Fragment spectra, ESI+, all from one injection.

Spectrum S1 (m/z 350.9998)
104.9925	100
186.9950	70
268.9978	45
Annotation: Reads as salt cluster ion (C8H12O8Na5+). (p = 0.88). Eluted at 466 s.

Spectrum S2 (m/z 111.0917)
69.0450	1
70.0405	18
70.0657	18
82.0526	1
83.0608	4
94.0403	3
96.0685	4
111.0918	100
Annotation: Ion formula probably C6H11N2+. (p = 0.80). Eluted at 437 s.
Peaks: 69.0450 = C3H5N2+ (loss of C3H6); 70.0657 = C4H8N+ (loss of C2H3N); 83.0608 = C4H7N2+ (loss of C2H4); 111.0918 = precursor

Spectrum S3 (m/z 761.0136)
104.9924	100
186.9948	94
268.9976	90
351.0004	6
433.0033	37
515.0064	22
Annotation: Reads as salt cluster ion (C18H27O18Na10+). (p = 0.63). Eluted at 464 s.

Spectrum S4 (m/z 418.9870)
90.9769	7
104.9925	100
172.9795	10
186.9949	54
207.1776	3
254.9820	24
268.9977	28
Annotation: Formula candidates: C12H12N4O7PS2+, score 0.18. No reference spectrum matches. Eluted at 466 s.

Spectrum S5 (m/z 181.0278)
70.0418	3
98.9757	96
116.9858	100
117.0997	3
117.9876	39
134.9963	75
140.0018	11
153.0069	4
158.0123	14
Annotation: Likely inorganic or metal-containing ion. (p = 0.80). Eluted at 443 s.

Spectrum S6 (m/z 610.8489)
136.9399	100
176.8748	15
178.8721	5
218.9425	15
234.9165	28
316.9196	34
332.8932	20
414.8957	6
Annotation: Likely inorganic or metal-containing ion. (p = 0.80). Eluted at 401 s.

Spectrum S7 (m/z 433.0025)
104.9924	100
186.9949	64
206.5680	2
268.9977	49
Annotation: Reads as salt cluster ion (C10H15O10Na6+). (p = 0.87). Eluted at 469 s.

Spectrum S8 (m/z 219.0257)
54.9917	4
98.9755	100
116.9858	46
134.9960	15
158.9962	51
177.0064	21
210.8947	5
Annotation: Reads as calcium adduct ion (CaC3H12N2O5Na+). (p = 0.57). Eluted at 434 s.

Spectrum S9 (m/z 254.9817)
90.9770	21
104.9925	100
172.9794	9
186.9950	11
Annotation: Reads as salt cluster ion (C5H7O6Na4+). (p = 0.97). Eluted at 445 s.

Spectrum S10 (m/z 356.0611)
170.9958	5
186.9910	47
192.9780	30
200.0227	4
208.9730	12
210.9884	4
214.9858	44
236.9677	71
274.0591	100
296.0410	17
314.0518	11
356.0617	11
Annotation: Mass differences fit C2H2O to 314.0518, C2H4O2 to 296.0410. Formula candidates: C11H16N3NaO7P+, score 0.59. If right, neutral C11H16N3O7P, [M+Na]+. If C11H16N3NaO7P+: peaks explained: 314.0518 C9H14N3NaO6P+, 296.0410 C9H12N3NaO5P+, 274.0591 C9H13N3O5P+, 214.9858 C6H4N2O5P+, 208.9730 C5H3N2NaO4P+, 192.9780 C5H3N2NaO3P+, 186.9910 C5H4N2O4P+, 170.9958 C5H4N2O3P+. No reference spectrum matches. Eluted at 458 s.

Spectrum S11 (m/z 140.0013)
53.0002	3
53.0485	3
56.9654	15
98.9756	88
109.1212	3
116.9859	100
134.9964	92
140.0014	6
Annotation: Likely inorganic or metal-containing ion. (p = 0.80). Eluted at 408 s.

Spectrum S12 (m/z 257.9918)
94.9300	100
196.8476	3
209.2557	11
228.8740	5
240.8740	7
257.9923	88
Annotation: Likely inorganic or metal-containing ion. (p = 0.65). Eluted at 411 s.

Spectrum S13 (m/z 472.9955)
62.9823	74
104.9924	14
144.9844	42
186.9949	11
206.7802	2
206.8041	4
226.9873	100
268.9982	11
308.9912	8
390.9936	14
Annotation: Likely inorganic or metal-containing ion. (p = 0.80). Eluted at 460 s.

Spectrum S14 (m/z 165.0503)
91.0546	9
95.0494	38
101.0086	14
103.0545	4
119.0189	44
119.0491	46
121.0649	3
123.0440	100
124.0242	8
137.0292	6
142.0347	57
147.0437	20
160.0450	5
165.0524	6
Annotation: Reads as magnesium adduct ion (MgC6H9N2O2+). (p = 0.69). Eluted at 417 s.

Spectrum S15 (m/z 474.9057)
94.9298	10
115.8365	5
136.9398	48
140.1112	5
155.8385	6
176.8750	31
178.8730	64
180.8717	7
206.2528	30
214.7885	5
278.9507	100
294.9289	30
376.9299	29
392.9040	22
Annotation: Likely inorganic or metal-containing ion. (p = 0.65). Eluted at 402 s.

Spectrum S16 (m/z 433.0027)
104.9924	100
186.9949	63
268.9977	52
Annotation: Reads as salt cluster ion (C10H15O10Na6+). (p = 0.87). Eluted at 445 s.

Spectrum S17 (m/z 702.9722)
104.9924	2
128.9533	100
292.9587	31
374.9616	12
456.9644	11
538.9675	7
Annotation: Reads as salt cluster ion (C12H20N2O19Na9+). (p = 0.76). Eluted at 464 s.

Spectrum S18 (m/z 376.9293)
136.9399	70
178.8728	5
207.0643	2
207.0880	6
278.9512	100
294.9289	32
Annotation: Likely inorganic or metal-containing ion. (p = 0.80). Eluted at 398 s.

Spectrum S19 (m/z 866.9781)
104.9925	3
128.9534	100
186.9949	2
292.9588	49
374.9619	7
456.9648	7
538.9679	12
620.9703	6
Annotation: Reads as salt cluster ion (C16H26N2O23Na11+). (p = 0.75). Eluted at 458 s.

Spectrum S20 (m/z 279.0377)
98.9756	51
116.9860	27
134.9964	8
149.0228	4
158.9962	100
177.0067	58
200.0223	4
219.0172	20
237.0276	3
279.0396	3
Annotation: Likely metal adduct ion. (p = 0.91). Eluted at 435 s.

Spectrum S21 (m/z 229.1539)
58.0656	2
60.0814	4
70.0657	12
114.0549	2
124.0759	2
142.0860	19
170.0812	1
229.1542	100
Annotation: [M]+ of C11H21N2O3; a weak lead is Tmap, CC(C(=O)N1CCCC1C(=O)[O-])[N+](C)(C)C or something close to it. Class: Carboxylic acids and derivatives. (p = 0.51). Eluted at 440 s.
Peaks: 58.0656 = C3H8N+ (loss of C8H13NO3); 60.0814 = C3H10N+ (loss of C8H11NO3); 70.0657 = C4H8N+ (loss of C7H13NO3); 114.0549 = C5H8NO2+ (loss of C6H13NO); 124.0759 = C7H10NO+ (loss of C4H11NO2); 142.0860 = C7H12NO2+ (loss of C4H9NO); 170.0812 = C8H12NO3+ (loss of C3H9N); 229.1542 = precursor
Candidates for C11H20N2O3 [M]+, with the chance of each: Tmap, CC(C(=O)N1CCCC1C(=O)[O-])[N+](C)(C)C (41%); not listed (59%)

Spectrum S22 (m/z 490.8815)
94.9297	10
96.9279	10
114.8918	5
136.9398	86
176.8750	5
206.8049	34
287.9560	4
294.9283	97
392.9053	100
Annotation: Ion formula probably C6H15NaO12P3S3+. Eluted at 401 s.

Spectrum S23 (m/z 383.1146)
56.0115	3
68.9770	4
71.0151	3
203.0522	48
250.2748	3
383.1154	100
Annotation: Ion formula probably C12H24NaO12+. Class: Fatty Acyls. (p = 0.82). Eluted at 430 s.
Peaks: 203.0522 = C6H12NaO6+ (loss of C6H12O6); 383.1154 = precursor

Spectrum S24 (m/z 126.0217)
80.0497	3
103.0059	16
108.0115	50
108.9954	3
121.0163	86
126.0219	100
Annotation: Ion formula C2H8NO3S+; adduct and structure open. Eluted at 432 s.

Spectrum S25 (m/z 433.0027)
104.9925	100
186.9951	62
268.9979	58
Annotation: Reads as salt cluster ion (C10H15O10Na6+). (p = 0.87). Eluted at 457 s.

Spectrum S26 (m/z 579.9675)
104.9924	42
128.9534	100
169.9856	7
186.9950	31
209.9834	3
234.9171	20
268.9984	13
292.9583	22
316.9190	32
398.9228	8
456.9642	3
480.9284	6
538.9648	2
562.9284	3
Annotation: Likely inorganic or metal-containing ion. (p = 0.80). Eluted at 462 s.

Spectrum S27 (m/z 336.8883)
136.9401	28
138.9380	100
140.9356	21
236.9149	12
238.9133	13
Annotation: Likely inorganic or metal-containing ion. (p = 0.80). Eluted at 404 s.

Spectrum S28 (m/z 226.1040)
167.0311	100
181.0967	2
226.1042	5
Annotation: Ion formula probably C9H17NNaO4+. (p = 0.62). Eluted at 429 s.
Peaks: 167.0311 = C6H8NaO4+ (loss of C3H9N); 226.1042 = precursor

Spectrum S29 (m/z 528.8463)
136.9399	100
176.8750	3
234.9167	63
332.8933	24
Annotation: Likely inorganic or metal-containing ion. (p = 0.80). Eluted at 398 s.

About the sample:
Organism or sample type: Homo sapiens
Mass spectrometer: Q-Exactive HF
Treatment: before mindfulness training (control)
Time: before training
Project: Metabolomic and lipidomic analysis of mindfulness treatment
